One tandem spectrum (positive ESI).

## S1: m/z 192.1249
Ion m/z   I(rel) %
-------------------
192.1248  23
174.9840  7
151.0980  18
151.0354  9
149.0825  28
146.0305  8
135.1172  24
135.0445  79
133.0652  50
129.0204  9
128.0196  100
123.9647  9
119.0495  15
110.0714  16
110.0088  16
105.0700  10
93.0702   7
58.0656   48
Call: Composition C9H14N5+; not identified further. A better scan would help confirm this. Some main peaks are unassigned, so the spectrum may be mixed. Eluted at 8.3 min.

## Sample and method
Source: Homo sapiens
Mass spectrometer: Q Exactive
Material: serum
Dataset: U19 T1000 Serum Untargeted Metabolomics
Keywords: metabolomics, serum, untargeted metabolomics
